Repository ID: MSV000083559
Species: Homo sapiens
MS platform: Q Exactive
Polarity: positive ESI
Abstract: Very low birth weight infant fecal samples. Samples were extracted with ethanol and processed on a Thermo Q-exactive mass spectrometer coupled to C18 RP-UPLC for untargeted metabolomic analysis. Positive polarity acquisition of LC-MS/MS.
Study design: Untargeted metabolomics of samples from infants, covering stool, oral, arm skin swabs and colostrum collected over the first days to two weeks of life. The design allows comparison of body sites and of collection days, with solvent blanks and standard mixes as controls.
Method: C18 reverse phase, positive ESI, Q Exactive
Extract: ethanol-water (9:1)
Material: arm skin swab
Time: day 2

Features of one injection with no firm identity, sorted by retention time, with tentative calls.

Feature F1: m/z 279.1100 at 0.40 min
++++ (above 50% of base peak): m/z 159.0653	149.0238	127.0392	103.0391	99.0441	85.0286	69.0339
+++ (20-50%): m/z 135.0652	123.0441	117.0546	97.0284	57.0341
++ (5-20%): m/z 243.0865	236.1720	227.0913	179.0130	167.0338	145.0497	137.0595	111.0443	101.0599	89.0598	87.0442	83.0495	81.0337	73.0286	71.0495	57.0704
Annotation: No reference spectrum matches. No formula scored well. By mass alone: 127.0392 C6H7O3+, 117.0546 C5H9O3+, 111.0443 C6H7O2+, 103.0391 C4H7O3+, 101.0599 C5H9O2+, 89.0598 C4H9O2+, 87.0442 C4H7O2+, 85.0286 C4H5O2+, 83.0495 C5H7O+, 81.0337 C5H5O+, 73.0286 C3H5O2+, 71.0495 C4H7O+, 69.0339 C4H5O+, 57.0704 C4H9+, 57.0341 C3H5O+.

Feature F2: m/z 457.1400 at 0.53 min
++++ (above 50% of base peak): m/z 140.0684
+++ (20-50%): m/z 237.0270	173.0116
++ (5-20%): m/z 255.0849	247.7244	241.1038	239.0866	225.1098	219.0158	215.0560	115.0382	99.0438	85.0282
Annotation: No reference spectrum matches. Tentative formulas, best first: C21H26N2NaO6S+, score 0.10. By mass alone: 115.0382 C5H7O3+, 85.0282 C4H5O2+.

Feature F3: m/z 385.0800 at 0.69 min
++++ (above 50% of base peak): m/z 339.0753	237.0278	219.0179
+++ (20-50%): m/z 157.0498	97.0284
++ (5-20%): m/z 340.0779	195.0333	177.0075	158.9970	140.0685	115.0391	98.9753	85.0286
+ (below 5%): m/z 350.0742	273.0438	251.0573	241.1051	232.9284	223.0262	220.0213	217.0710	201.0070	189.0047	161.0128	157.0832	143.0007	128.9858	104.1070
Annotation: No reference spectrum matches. Tentative formulas, best first: C14H17N4O7S+, score 0.09. Precursor loses CH2O2 to 339.0753. By mass alone: 115.0391 C5H7O3+, 85.0286 C4H5O2+.

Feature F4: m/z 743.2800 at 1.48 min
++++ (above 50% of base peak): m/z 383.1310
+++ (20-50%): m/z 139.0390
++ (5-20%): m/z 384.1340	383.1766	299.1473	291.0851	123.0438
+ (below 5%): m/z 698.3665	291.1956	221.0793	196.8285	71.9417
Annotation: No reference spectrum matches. Tentative formulas, best first: C43H44NaO10+, score 0.20.

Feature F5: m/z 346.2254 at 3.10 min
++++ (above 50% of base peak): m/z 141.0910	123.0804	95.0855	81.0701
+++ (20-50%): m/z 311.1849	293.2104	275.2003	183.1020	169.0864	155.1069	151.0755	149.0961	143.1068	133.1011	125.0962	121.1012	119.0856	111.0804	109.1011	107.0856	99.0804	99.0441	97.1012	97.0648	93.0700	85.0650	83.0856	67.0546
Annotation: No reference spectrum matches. No formula scored well. By mass alone: 155.1069 C9H15O2+, 133.1011 C10H13+, 119.0856 C9H11+, 109.1011 C8H13+, 107.0856 C8H11+, 97.1012 C7H13+, 95.0855 C7H11+, 93.0700 C7H9+, 85.0650 C5H9O+, 83.0856 C6H11+, 81.0701 C6H9+, 67.0546 C5H7+.

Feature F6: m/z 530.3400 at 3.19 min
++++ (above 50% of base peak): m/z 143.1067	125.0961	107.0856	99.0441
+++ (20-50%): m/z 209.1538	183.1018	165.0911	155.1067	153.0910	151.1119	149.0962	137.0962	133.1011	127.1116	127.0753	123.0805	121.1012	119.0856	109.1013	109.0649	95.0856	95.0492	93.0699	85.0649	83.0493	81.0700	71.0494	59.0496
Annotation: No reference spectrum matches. Tentative formulas, best first: C31H49NO4P+, score 0.11. By mass alone: 151.1119 C10H15O+, 133.1011 C10H13+, 119.0856 C9H11+, 109.1013 C8H13+, 107.0856 C8H11+, 95.0856 C7H11+, 93.0699 C7H9+, 85.0649 C5H9O+, 83.0493 C5H7O+, 81.0700 C6H9+, 71.0494 C4H7O+, 59.0496 C3H7O+.

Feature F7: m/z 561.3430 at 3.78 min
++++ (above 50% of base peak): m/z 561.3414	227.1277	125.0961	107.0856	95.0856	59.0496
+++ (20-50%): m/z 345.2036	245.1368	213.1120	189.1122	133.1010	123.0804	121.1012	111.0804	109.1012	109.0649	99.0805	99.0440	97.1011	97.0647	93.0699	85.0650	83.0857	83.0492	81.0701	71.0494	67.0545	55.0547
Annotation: Ion formula probably C30H50NaO8+. This ion alone may not settle the call. Confidence 0.59.
Peak formulas, by exact mass: 55.0547 C4H7+; 59.0496 C3H7O+; 67.0545 C5H7+; 71.0494 C4H7O+; 81.0701 C6H9+; 83.0492 C5H7O+; 83.0857 C6H11+; 85.0650 C5H9O+; 93.0699 C7H9+; 95.0856 C7H11+; 97.0647 C6H9O+; 97.1011 C7H13+; 99.0440 C5H7O2+; 99.0805 C6H11O+; 107.0856 C8H11+; 109.0649 C7H9O+; 109.1012 C8H13+; 111.0804 C7H11O+; 123.0804 C8H11O+; 125.0961 C8H13O+; 133.1010 C10H13+; 189.1122 C9H17O4+; 213.1120 C11H17O4+; 227.1277 C12H19O4+; 245.1368 C10H22NaO5+; 345.2036 C19H30NaO4+; 561.3414 precursor

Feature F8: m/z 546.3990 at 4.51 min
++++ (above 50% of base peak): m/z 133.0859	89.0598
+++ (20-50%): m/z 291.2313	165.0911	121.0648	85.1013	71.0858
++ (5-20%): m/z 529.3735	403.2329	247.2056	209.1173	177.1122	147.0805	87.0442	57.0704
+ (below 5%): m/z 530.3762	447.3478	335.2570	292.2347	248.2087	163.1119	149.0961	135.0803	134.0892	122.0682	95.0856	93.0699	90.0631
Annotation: Tentatively CCCCCCCCCc1ccc(OCCOCCOCCOCCOCCOCCOCCO)cc1 or a related isomer (C29H52O8, [M+NH4]+). Class: Benzene and substituted derivatives. Confidence 0.52.
Peak formulas, by exact mass: 57.0704 C4H9+; 71.0858 C5H11+; 85.1013 C6H13+; 87.0442 C4H7O2+; 93.0699 C7H9+; 121.0648 C8H9O+; 147.0805 C10H11O+; 149.0961 C10H13O+; 165.0911 C10H13O2+; 209.1173 C12H17O3+; 247.2056 C17H27O+; 291.2313 C19H31O2+; 403.2329 C20H35O8+; 529.3735 C29H53O8+ loss of NH3
Possible structures for C29H52O8 [M+NH4]+ (probability): CCCCCCCCCc1ccc(OCCOCCOCCOCCOCCOCCOCCO)cc1, p=22%; CCCCCCC(C)(C)c1ccc(OCCOCCOCCOCCOCCOCCOCCO)cc1, p=18%; not listed, p=60%

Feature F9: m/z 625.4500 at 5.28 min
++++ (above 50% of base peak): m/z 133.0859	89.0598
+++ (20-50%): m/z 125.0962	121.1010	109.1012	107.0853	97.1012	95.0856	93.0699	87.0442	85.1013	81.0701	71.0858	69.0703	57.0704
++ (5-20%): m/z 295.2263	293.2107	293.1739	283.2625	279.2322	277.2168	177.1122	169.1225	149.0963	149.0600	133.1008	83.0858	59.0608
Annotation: Ion formula probably C32H65O11+. This ion alone may not settle the call. Confidence 0.56.
Peak formulas, by exact mass: 57.0704 C4H9+; 69.0703 C5H9+; 71.0858 C5H11+; 81.0701 C6H9+; 83.0858 C6H11+; 85.1013 C6H13+; 87.0442 C4H7O2+; 89.0598 C4H9O2+; 93.0699 C7H9+; 95.0856 C7H11+; 97.1012 C7H13+; 107.0853 C8H11+; 109.1012 C8H13+; 125.0962 C8H13O+; 133.0859 C6H13O3+; 133.1008 C10H13+; 149.0600 C9H9O2+; 149.0963 C10H13O+; 169.1225 C10H17O2+; 177.1122 C8H17O4+; 277.2168 C18H29O2+; 279.2322 C18H31O2+; 283.2625 C18H35O2+; 293.1739 C17H25O4+; 293.2107 C18H29O3+; 295.2263 C18H31O3+

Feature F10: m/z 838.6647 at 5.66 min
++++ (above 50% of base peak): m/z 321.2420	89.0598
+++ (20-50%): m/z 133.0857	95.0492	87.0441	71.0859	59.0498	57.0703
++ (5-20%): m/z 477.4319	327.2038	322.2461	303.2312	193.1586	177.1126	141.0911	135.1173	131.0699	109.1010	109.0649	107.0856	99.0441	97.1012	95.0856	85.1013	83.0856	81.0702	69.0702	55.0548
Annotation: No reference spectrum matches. No formula scored well. By mass alone: 135.1173 C10H15+, 109.1010 C8H13+, 109.0649 C7H9O+, 107.0856 C8H11+, 97.1012 C7H13+, 95.0856 C7H11+, 89.0598 C4H9O2+, 87.0441 C4H7O2+, 85.1013 C6H13+, 83.0856 C6H11+, 81.0702 C6H9+, 71.0859 C5H11+, 69.0702 C5H9+, 59.0498 C3H7O+, 57.0703 C4H9+, 55.0548 C4H7+. Possible markers: 89.0598 (polyethylene glycol unit).

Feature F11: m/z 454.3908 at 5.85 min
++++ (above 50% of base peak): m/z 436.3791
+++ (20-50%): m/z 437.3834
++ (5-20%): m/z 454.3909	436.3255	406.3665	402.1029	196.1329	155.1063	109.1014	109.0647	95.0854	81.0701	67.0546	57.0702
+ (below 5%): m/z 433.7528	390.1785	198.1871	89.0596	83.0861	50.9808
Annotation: Ion formula probably C27H52NO4+. This scan alone may not settle the call. Confidence 0.84.
Peak formulas, by exact mass: 57.0702 C4H9+; 67.0546 C5H7+; 81.0701 C6H9+; 83.0861 C6H11+; 95.0854 C7H11+; 109.0647 C7H9O+; 109.1014 C8H13+; 155.1063 C9H15O2+; 196.1329 C11H18NO2+; 406.3665 C26H48NO2+ loss of CH4O2; 436.3791 C27H50NO3+ loss of H2O; 454.3909 precursor

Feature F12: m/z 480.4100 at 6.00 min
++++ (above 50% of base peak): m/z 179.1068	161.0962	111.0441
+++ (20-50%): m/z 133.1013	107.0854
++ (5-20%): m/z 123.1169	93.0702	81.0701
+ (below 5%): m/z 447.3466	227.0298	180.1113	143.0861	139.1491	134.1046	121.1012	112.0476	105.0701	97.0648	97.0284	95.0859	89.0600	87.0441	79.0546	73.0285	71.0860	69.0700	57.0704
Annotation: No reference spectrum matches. No formula scored well. By mass alone: 133.1013 C10H13+, 123.1169 C9H15+, 107.0854 C8H11+, 93.0702 C7H9+, 81.0701 C6H9+.

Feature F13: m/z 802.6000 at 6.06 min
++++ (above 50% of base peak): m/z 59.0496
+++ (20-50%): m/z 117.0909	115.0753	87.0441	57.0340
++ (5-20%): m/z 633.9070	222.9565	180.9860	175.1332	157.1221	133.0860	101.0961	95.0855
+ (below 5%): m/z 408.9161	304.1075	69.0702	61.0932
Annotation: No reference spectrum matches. No formula scored well. By mass alone: 95.0855 C7H11+, 87.0441 C4H7O2+, 59.0496 C3H7O+, 57.0340 C3H5O+.

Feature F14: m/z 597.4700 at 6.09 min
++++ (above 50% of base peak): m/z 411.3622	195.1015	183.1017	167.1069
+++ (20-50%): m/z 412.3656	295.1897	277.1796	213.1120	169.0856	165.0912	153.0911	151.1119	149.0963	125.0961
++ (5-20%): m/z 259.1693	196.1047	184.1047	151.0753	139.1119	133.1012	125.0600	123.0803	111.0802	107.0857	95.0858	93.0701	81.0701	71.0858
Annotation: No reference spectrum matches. No formula scored well. By mass alone: 151.1119 C10H15O+, 149.0963 C10H13O+, 139.1119 C9H15O+, 133.1012 C10H13+, 125.0600 C7H9O2+, 107.0857 C8H11+, 95.0858 C7H11+, 93.0701 C7H9+, 81.0701 C6H9+, 71.0858 C5H11+.

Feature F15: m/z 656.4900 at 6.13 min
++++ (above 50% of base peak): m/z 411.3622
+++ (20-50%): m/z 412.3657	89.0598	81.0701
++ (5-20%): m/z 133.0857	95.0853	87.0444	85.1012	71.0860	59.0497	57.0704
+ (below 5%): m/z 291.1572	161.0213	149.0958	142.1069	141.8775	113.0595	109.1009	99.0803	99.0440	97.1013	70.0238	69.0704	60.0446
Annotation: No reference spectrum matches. No formula scored well. By mass alone: 95.0853 C7H11+, 89.0598 C4H9O2+, 87.0444 C4H7O2+, 85.1012 C6H13+, 81.0701 C6H9+, 71.0860 C5H11+, 59.0497 C3H7O+, 57.0704 C4H9+. Possible markers: 89.0598 (polyethylene glycol unit).

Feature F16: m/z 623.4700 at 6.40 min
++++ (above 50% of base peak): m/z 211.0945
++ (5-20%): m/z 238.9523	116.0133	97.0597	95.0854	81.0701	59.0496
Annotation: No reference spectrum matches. No formula scored well. By mass alone: 95.0854 C7H11+, 81.0701 C6H9+, 59.0496 C3H7O+.
